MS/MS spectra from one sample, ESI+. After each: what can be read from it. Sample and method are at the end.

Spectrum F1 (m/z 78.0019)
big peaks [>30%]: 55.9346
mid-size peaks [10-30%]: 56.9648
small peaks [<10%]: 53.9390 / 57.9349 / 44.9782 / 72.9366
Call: Reads as inorganic or metal-containing ion. RT = 16.0 min

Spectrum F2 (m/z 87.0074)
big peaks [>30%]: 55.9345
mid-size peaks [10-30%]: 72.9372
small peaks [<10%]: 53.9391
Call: Reads as inorganic or metal-containing ion. RT = 16.0 min

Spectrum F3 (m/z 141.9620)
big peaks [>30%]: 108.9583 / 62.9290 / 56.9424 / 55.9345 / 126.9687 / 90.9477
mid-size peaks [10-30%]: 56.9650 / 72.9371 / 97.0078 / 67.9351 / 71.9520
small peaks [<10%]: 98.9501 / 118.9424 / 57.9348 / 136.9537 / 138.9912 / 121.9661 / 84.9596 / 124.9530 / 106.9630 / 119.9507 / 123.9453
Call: Reads as inorganic or metal-containing ion. RT = 15.9 min

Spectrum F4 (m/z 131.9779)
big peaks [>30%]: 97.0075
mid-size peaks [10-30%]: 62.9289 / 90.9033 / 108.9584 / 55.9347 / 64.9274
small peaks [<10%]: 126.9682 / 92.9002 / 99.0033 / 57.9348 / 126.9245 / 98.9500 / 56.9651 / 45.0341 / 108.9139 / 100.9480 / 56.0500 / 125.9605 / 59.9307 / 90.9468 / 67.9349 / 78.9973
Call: Reads as inorganic or metal-containing ion. RT = 16.0 min

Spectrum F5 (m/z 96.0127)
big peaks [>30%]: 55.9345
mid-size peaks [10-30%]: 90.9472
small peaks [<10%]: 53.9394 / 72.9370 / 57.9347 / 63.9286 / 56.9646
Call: Reads as inorganic or metal-containing ion. RT = 15.9 min

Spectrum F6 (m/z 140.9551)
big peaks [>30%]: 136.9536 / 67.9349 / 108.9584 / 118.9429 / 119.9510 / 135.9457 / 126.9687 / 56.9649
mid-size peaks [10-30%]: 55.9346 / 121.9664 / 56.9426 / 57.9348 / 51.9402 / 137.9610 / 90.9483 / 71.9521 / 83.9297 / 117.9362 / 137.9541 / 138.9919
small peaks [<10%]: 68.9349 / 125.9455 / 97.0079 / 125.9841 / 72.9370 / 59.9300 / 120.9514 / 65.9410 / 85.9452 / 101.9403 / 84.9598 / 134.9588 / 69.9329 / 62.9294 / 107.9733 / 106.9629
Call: Reads as inorganic or metal-containing ion. RT = 15.7 min

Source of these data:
Organism or sample type: Psiadia dentata
Sample metadata: material: leaves; method: MS/MS collision energy 40 eV, positive mode
Title: LC-MS/MS analysis of Psiadia dentata from Reunion Island
